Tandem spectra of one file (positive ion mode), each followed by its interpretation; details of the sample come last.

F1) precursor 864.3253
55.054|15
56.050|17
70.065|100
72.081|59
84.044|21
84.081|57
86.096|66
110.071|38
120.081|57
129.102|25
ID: By mass alone: 110.071 C5H8N3+, 86.096 C5H12N+, 84.081 C5H10N+, 84.044 C4H6NO+, 72.081 C4H10N+, 70.065 C4H8N+, 56.050 C3H6N+, 55.054 C4H7+. Observed at 5.0 min.

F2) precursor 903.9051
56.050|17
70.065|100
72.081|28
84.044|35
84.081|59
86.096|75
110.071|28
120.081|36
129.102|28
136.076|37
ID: By mass alone: 136.076 C8H10NO+, 110.071 C5H8N3+, 86.096 C5H12N+, 84.081 C5H10N+, 84.044 C4H6NO+, 72.081 C4H10N+, 70.065 C4H8N+, 56.050 C3H6N+. Observed at 5.0 min.

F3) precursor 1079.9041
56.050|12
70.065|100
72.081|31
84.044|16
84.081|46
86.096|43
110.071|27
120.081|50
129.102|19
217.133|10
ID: By mass alone: 110.071 C5H8N3+, 86.096 C5H12N+, 84.081 C5H10N+, 84.044 C4H6NO+, 72.081 C4H10N+, 70.065 C4H8N+, 56.050 C3H6N+. Observed at 5.0 min.

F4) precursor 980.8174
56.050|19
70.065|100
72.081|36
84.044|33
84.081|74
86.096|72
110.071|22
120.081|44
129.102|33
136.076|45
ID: By mass alone: 136.076 C8H10NO+, 110.071 C5H8N3+, 86.096 C5H12N+, 84.081 C5H10N+, 84.044 C4H6NO+, 72.081 C4H10N+, 70.065 C4H8N+, 56.050 C3H6N+. Observed at 5.0 min.

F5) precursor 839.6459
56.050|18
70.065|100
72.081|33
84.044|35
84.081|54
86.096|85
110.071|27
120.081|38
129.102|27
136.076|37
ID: By mass alone: 136.076 C8H10NO+, 110.071 C5H8N3+, 86.096 C5H12N+, 84.081 C5H10N+, 84.044 C4H6NO+, 72.081 C4H10N+, 70.065 C4H8N+, 56.050 C3H6N+. Observed at 5.0 min.

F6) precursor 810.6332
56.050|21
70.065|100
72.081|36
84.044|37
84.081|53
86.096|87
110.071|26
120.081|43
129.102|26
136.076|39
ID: By mass alone: 136.076 C8H10NO+, 110.071 C5H8N3+, 86.096 C5H12N+, 84.081 C5H10N+, 84.044 C4H6NO+, 72.081 C4H10N+, 70.065 C4H8N+, 56.050 C3H6N+. Observed at 5.0 min.

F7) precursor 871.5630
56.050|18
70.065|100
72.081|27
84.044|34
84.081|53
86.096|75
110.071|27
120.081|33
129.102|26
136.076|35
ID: By mass alone: 136.076 C8H10NO+, 110.071 C5H8N3+, 86.096 C5H12N+, 84.081 C5H10N+, 84.044 C4H6NO+, 72.081 C4H10N+, 70.065 C4H8N+, 56.050 C3H6N+. Observed at 5.0 min.

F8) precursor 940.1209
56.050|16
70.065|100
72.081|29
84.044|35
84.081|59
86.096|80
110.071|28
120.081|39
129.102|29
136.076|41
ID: By mass alone: 136.076 C8H10NO+, 110.071 C5H8N3+, 86.096 C5H12N+, 84.081 C5H10N+, 84.044 C4H6NO+, 72.081 C4H10N+, 70.065 C4H8N+, 56.050 C3H6N+. Observed at 5.0 min.

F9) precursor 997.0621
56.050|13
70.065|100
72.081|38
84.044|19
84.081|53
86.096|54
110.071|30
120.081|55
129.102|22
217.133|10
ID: By mass alone: 110.071 C5H8N3+, 86.096 C5H12N+, 84.081 C5H10N+, 84.044 C4H6NO+, 72.081 C4H10N+, 70.065 C4H8N+, 56.050 C3H6N+. Observed at 5.0 min.

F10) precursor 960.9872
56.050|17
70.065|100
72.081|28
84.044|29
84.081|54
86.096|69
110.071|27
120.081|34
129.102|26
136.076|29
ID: By mass alone: 136.076 C8H10NO+, 110.071 C5H8N3+, 86.096 C5H12N+, 84.081 C5H10N+, 84.044 C4H6NO+, 72.081 C4H10N+, 70.065 C4H8N+, 56.050 C3H6N+. Observed at 5.0 min.

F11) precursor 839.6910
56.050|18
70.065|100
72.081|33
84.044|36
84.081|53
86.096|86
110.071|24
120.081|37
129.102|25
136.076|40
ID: By mass alone: 136.076 C8H10NO+, 110.071 C5H8N3+, 86.096 C5H12N+, 84.081 C5H10N+, 84.044 C4H6NO+, 72.081 C4H10N+, 70.065 C4H8N+, 56.050 C3H6N+. Observed at 5.0 min.

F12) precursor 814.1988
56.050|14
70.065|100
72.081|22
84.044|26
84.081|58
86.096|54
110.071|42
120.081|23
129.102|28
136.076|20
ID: By mass alone: 136.076 C8H10NO+, 110.071 C5H8N3+, 86.096 C5H12N+, 84.081 C5H10N+, 84.044 C4H6NO+, 72.081 C4H10N+, 70.065 C4H8N+, 56.050 C3H6N+. Observed at 5.0 min.

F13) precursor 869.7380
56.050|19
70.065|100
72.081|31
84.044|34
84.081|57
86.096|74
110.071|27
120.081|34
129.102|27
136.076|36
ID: By mass alone: 136.076 C8H10NO+, 110.071 C5H8N3+, 86.096 C5H12N+, 84.081 C5H10N+, 84.044 C4H6NO+, 72.081 C4H10N+, 70.065 C4H8N+, 56.050 C3H6N+. Observed at 5.0 min.

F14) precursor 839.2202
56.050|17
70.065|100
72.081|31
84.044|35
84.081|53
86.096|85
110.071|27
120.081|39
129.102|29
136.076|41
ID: By mass alone: 136.076 C8H10NO+, 110.071 C5H8N3+, 86.096 C5H12N+, 84.081 C5H10N+, 84.044 C4H6NO+, 72.081 C4H10N+, 70.065 C4H8N+, 56.050 C3H6N+. Observed at 5.0 min.

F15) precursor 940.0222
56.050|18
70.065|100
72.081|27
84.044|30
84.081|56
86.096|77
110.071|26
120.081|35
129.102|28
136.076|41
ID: By mass alone: 136.076 C8H10NO+, 110.071 C5H8N3+, 86.096 C5H12N+, 84.081 C5H10N+, 84.044 C4H6NO+, 72.081 C4H10N+, 70.065 C4H8N+, 56.050 C3H6N+. Observed at 5.0 min.

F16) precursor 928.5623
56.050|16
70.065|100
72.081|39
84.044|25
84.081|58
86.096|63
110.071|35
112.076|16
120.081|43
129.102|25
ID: By mass alone: 112.076 C6H10NO+, 110.071 C5H8N3+, 86.096 C5H12N+, 84.081 C5H10N+, 84.044 C4H6NO+, 72.081 C4H10N+, 70.065 C4H8N+, 56.050 C3H6N+. Observed at 5.1 min.

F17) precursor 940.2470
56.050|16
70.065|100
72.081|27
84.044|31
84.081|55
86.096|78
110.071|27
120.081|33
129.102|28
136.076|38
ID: By mass alone: 136.076 C8H10NO+, 110.071 C5H8N3+, 86.096 C5H12N+, 84.081 C5H10N+, 84.044 C4H6NO+, 72.081 C4H10N+, 70.065 C4H8N+, 56.050 C3H6N+. Observed at 5.1 min.

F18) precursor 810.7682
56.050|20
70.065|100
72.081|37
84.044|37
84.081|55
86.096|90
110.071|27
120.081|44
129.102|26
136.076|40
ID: By mass alone: 136.076 C8H10NO+, 110.071 C5H8N3+, 86.096 C5H12N+, 84.081 C5H10N+, 84.044 C4H6NO+, 72.081 C4H10N+, 70.065 C4H8N+, 56.050 C3H6N+. Observed at 5.1 min.

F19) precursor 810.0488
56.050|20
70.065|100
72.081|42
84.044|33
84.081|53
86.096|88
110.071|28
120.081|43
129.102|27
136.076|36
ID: By mass alone: 136.076 C8H10NO+, 110.071 C5H8N3+, 86.096 C5H12N+, 84.081 C5H10N+, 84.044 C4H6NO+, 72.081 C4H10N+, 70.065 C4H8N+, 56.050 C3H6N+. Observed at 5.1 min.

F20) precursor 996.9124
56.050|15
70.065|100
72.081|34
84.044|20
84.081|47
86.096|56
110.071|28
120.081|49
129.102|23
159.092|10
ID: By mass alone: 159.092 C10H11N2+, 110.071 C5H8N3+, 86.096 C5H12N+, 84.081 C5H10N+, 84.044 C4H6NO+, 72.081 C4H10N+, 70.065 C4H8N+, 56.050 C3H6N+. Observed at 5.1 min.

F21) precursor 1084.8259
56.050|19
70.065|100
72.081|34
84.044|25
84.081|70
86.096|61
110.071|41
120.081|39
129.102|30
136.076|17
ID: By mass alone: 136.076 C8H10NO+, 110.071 C5H8N3+, 86.096 C5H12N+, 84.081 C5H10N+, 84.044 C4H6NO+, 72.081 C4H10N+, 70.065 C4H8N+, 56.050 C3H6N+. Observed at 5.1 min.

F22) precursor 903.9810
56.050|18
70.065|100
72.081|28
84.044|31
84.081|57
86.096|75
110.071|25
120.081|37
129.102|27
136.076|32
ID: By mass alone: 136.076 C8H10NO+, 110.071 C5H8N3+, 86.096 C5H12N+, 84.081 C5H10N+, 84.044 C4H6NO+, 72.081 C4H10N+, 70.065 C4H8N+, 56.050 C3H6N+. Observed at 5.1 min.

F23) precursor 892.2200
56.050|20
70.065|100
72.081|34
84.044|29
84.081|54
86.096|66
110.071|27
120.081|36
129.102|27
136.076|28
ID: By mass alone: 136.076 C8H10NO+, 110.071 C5H8N3+, 86.096 C5H12N+, 84.081 C5H10N+, 84.044 C4H6NO+, 72.081 C4H10N+, 70.065 C4H8N+, 56.050 C3H6N+. Observed at 5.1 min.

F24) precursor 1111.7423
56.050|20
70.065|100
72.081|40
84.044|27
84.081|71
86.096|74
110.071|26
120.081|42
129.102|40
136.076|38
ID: By mass alone: 136.076 C8H10NO+, 110.071 C5H8N3+, 86.096 C5H12N+, 84.081 C5H10N+, 84.044 C4H6NO+, 72.081 C4H10N+, 70.065 C4H8N+, 56.050 C3H6N+. Observed at 5.1 min.

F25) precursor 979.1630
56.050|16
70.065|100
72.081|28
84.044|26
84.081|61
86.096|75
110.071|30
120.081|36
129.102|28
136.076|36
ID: By mass alone: 136.076 C8H10NO+, 110.071 C5H8N3+, 86.096 C5H12N+, 84.081 C5H10N+, 84.044 C4H6NO+, 72.081 C4H10N+, 70.065 C4H8N+, 56.050 C3H6N+. Observed at 5.1 min.

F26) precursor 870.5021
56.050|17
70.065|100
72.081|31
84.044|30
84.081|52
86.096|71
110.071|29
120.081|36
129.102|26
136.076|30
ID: By mass alone: 136.076 C8H10NO+, 110.071 C5H8N3+, 86.096 C5H12N+, 84.081 C5H10N+, 84.044 C4H6NO+, 72.081 C4H10N+, 70.065 C4H8N+, 56.050 C3H6N+. Observed at 5.1 min.

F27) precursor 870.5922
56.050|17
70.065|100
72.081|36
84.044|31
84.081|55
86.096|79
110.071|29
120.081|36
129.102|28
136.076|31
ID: By mass alone: 136.076 C8H10NO+, 110.071 C5H8N3+, 86.096 C5H12N+, 84.081 C5H10N+, 84.044 C4H6NO+, 72.081 C4H10N+, 70.065 C4H8N+, 56.050 C3H6N+. Observed at 5.1 min.

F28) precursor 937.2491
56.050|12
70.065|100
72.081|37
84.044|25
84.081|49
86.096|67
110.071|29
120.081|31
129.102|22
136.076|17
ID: By mass alone: 136.076 C8H10NO+, 110.071 C5H8N3+, 86.096 C5H12N+, 84.081 C5H10N+, 84.044 C4H6NO+, 72.081 C4H10N+, 70.065 C4H8N+, 56.050 C3H6N+. Observed at 5.1 min.

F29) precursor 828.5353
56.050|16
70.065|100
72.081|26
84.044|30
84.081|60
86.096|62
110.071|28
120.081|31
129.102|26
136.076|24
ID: By mass alone: 136.076 C8H10NO+, 110.071 C5H8N3+, 86.096 C5H12N+, 84.081 C5H10N+, 84.044 C4H6NO+, 72.081 C4H10N+, 70.065 C4H8N+, 56.050 C3H6N+. Observed at 5.1 min.

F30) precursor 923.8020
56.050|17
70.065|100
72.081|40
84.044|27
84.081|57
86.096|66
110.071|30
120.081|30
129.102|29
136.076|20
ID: By mass alone: 136.076 C8H10NO+, 110.071 C5H8N3+, 86.096 C5H12N+, 84.081 C5H10N+, 84.044 C4H6NO+, 72.081 C4H10N+, 70.065 C4H8N+, 56.050 C3H6N+. Observed at 5.1 min.

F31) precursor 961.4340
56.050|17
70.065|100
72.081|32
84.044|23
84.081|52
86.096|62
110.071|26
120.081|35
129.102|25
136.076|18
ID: By mass alone: 136.076 C8H10NO+, 110.071 C5H8N3+, 86.096 C5H12N+, 84.081 C5H10N+, 84.044 C4H6NO+, 72.081 C4H10N+, 70.065 C4H8N+, 56.050 C3H6N+. Observed at 5.1 min.

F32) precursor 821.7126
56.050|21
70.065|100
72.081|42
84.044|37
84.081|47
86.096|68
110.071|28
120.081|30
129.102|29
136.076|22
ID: By mass alone: 136.076 C8H10NO+, 110.071 C5H8N3+, 86.096 C5H12N+, 84.081 C5H10N+, 84.044 C4H6NO+, 72.081 C4H10N+, 70.065 C4H8N+, 56.050 C3H6N+. Observed at 5.1 min.

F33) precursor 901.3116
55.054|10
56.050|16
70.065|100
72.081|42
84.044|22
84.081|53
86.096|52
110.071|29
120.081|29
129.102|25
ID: By mass alone: 110.071 C5H8N3+, 86.096 C5H12N+, 84.081 C5H10N+, 84.044 C4H6NO+, 72.081 C4H10N+, 70.065 C4H8N+, 56.050 C3H6N+, 55.054 C4H7+. Observed at 5.1 min.

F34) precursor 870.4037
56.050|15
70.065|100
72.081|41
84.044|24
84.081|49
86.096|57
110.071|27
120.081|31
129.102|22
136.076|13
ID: By mass alone: 136.076 C8H10NO+, 110.071 C5H8N3+, 86.096 C5H12N+, 84.081 C5H10N+, 84.044 C4H6NO+, 72.081 C4H10N+, 70.065 C4H8N+, 56.050 C3H6N+. Observed at 5.1 min.

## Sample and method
Sample origin: Mus musculus
Instrument: Q Exactive
Preparation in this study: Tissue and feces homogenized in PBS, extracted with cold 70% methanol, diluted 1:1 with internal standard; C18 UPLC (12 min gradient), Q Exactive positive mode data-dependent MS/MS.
Material: liver
Extract: 70% methanol
Genotype: wild type
Title: BAAT knockout mouse metabolome
Accession: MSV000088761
